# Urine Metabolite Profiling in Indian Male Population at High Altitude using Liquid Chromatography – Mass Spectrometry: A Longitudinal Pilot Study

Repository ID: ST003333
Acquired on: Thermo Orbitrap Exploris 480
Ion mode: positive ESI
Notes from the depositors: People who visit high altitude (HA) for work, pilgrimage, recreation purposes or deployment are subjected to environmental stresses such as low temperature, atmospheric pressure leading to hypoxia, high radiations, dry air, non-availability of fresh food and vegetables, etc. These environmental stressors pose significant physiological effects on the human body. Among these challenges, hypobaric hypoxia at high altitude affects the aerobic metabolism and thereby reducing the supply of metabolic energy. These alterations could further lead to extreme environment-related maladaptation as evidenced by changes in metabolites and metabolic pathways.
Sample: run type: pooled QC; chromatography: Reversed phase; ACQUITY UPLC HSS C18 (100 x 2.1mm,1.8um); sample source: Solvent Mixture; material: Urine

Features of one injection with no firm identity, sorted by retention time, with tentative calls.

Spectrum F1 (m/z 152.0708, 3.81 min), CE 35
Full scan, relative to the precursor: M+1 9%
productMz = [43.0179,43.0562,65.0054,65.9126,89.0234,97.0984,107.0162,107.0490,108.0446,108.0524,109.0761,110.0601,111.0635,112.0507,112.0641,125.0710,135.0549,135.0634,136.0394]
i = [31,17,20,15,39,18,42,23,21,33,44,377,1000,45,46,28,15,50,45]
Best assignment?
The ion is C8H10NO2+. May be an in-source fragment. Much of the strong signal is not assigned to this ion.

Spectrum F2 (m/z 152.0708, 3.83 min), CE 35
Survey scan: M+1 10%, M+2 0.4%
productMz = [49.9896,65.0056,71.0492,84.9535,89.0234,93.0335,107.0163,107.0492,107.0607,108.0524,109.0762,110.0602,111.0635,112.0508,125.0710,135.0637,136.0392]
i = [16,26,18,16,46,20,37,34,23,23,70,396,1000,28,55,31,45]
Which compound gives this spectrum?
The ion is C8H10NO2+. May be an in-source fragment. Much of the strong signal is not assigned to this ion.

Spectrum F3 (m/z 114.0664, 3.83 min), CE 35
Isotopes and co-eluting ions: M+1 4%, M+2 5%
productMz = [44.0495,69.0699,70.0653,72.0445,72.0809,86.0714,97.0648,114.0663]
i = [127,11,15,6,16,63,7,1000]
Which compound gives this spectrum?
Tentatively Creatinine, CN1CC(=O)NC1=N or a related isomer (C4H7N3O, [M+H]+). Likely class: Carboxylic acids and derivatives.
Candidates for C4H7N3O [M+H]+, with the chance of each: Creatinine, CN1CC(=O)NC1=N (0.42); none of these (0.58)
Fragment ions: m/z 44.0495 C2H6N+ (C2H2N2O lost); m/z 72.0445 C3H6NO+ (CH2N2 lost); m/z 86.0714 C3H8N3+ (CO lost); m/z 114.0663 precursor

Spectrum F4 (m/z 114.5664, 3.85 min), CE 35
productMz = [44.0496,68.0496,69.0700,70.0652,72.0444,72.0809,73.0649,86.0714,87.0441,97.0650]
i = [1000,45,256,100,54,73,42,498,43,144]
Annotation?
Unknown.

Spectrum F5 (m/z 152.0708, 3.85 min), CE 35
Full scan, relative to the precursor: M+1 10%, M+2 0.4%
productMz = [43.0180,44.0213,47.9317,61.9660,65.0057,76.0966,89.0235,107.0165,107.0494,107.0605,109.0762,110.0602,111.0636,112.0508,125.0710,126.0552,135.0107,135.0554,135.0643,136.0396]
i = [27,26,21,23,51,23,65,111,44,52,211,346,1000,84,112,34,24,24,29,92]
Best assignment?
The ion is C8H10NO2+. May be an in-source fragment. Much of the strong signal is not assigned to this ion.

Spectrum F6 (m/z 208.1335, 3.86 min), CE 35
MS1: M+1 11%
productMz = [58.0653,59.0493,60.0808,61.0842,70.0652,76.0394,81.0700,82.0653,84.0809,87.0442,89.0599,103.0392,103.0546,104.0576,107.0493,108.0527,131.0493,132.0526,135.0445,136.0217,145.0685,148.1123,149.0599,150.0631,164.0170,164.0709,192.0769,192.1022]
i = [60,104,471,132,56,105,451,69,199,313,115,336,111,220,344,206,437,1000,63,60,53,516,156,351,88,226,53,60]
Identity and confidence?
The ion is C12H18NO2+.
Fragment ions: m/z 58.0653 C3H8N+; m/z 59.0493 C3H7O+; m/z 60.0808 C3H10N+; m/z 70.0652 C4H8N+; m/z 76.0394 C2H6NO2+; m/z 81.0700 C6H9+; m/z 82.0653 C5H8N+; m/z 84.0809 C5H10N+; m/z 87.0442 C4H7O2+; m/z 103.0546 C8H7+; m/z 107.0493 C7H7O+; m/z 131.0493 C9H7O+ (C3H11NO lost); m/z 135.0445 C8H7O2+ (C4H11N lost); m/z 148.1123 C10H14N+ (C2H4O2 lost); m/z 149.0599 C9H9O2+ (C3H9N lost); m/z 164.0709 C9H10NO2+ (C3H8 lost); m/z 192.1022 C11H14NO2+ (CH4 lost)

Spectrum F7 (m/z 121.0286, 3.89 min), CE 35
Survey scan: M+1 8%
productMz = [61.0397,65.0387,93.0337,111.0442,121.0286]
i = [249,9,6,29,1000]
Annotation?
Best ion formula, uncertain: C7H5O2+.

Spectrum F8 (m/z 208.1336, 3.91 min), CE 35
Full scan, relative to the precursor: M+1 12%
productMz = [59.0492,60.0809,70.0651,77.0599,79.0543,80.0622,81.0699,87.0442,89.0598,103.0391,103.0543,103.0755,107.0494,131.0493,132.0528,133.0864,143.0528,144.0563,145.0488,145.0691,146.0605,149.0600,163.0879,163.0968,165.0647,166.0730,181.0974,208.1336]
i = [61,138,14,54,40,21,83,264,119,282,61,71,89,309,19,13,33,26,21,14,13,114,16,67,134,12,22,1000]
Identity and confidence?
The ion is C12H18NO2+. A better scan would help confirm this.
Fragment ions: m/z 59.0492 C3H7O+; m/z 60.0809 C3H10N+; m/z 70.0651 C4H8N+; m/z 77.0599 C3H9O2+; m/z 79.0543 C6H7+; m/z 81.0699 C6H9+; m/z 87.0442 C4H7O2+; m/z 103.0543 C8H7+; m/z 103.0755 C5H11O2+; m/z 107.0494 C7H7O+; m/z 131.0493 C9H7O+ (C3H11NO lost); m/z 146.0605 C9H8NO+ (C3H10O lost); m/z 149.0600 C9H9O2+ (C3H9N lost); m/z 208.1336 precursor

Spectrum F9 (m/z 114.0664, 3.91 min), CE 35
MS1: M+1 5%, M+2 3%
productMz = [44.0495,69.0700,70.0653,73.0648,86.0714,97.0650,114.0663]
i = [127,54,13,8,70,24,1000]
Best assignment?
Likely Creatinine, CN1CC(=O)NC1=N (C4H7N3O, [M+H]+).
Candidates for C4H7N3O [M+H]+, with the chance of each: Creatinine, CN1CC(=O)NC1=N (0.79); none of these (0.21)
Fragment ions: m/z 44.0495 C2H6N+ (C2H2N2O lost); m/z 86.0714 C3H8N3+ (CO lost); m/z 114.0663 precursor

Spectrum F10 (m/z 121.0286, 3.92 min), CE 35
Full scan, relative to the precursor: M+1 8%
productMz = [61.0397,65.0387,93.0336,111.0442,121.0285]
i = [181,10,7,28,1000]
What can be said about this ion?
Best ion formula, uncertain: C7H5O2+.

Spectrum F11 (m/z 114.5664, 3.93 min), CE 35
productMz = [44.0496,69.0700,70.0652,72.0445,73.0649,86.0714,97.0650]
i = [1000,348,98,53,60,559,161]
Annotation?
No annotation.

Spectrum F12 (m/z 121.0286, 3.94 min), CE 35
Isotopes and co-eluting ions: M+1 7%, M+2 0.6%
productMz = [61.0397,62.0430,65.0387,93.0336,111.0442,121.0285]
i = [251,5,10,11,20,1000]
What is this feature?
Best ion formula, uncertain: C7H5O2+.

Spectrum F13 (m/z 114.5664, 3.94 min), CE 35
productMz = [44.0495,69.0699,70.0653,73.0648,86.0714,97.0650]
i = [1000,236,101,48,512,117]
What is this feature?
Unknown.

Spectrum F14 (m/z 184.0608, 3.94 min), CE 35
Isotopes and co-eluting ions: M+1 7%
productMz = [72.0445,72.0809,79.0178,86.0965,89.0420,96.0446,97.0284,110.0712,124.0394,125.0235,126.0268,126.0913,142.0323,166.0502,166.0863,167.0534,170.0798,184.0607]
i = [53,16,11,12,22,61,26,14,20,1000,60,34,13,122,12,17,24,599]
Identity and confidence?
[M+H]+ of C8H9NO4; best candidate, uncertain: 5-(acetamidomethyl)furan-2-carboxylic acid, CC(=O)NCc1ccc(C(=O)O)o1.
Candidates for C8H9NO4 [M+H]+, with the chance of each: 5-(acetamidomethyl)furan-2-carboxylic acid, CC(=O)NCc1ccc(C(=O)O)o1 (0.53); none of these (0.47)
Fragment ions: m/z 72.0445 C3H6NO+; m/z 96.0446 C5H6NO+ (C3H4O3 lost); m/z 125.0235 C6H5O3+ (C2H5NO lost); m/z 166.0502 C8H8NO3+ (H2O lost); m/z 184.0607 precursor

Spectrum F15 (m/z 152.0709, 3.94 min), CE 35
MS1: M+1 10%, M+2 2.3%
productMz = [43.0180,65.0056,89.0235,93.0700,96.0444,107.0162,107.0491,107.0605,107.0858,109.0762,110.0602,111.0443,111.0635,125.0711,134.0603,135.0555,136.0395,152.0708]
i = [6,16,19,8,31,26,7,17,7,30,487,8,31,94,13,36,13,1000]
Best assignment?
The ion is C8H10NO2+. A better scan would help confirm this.
Candidates for C8H9NO2 [M+H]+, with the chance of each: Acetaminophen, CC(=O)Nc1ccc(O)cc1 (0.09); N-[(E)-2-(furan-3-yl)ethenyl]acetamide, CC(=O)NC=Cc1ccoc1 (0.05); 3-Acetamidophenol, CC(=O)Nc1cccc(O)c1 (0.05); none of these (0.81)
Fragment ions: m/z 96.0444 C5H6NO+ (C3H4O lost); m/z 110.0602 C6H8NO+ (C2H2O lost); m/z 152.0708 precursor

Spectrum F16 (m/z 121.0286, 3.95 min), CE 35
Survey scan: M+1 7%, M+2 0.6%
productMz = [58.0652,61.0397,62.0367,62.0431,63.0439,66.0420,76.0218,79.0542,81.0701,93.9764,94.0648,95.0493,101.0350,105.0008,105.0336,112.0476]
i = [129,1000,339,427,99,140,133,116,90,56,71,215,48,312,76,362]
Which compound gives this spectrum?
Best ion formula, uncertain: C7H5O2+. A better scan would help confirm this. Much of the strong signal is not assigned to this ion.

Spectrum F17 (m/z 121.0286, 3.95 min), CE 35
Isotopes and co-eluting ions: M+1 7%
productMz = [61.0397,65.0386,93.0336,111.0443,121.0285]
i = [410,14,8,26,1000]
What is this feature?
Best ion formula, uncertain: C7H5O2+.

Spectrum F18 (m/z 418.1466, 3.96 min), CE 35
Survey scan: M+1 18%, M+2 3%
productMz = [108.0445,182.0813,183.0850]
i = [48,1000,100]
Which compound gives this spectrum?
Best ion formula, uncertain: C16H24N3O10+.
Fragment ions: m/z 108.0445 C6H6NO+; m/z 182.0813 C9H12NO3+

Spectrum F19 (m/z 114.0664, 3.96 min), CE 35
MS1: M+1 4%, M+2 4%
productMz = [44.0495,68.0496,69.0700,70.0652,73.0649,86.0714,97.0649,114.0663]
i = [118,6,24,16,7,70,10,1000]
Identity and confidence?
Tentatively Creatinine, CN1CC(=O)NC1=N or a related isomer (C4H7N3O, [M+H]+).
Candidates for C4H7N3O [M+H]+, with the chance of each: Creatinine, CN1CC(=O)NC1=N (0.40); none of these (0.60)
Fragment ions: m/z 44.0495 C2H6N+ (C2H2N2O lost); m/z 86.0714 C3H8N3+ (CO lost); m/z 114.0663 precursor
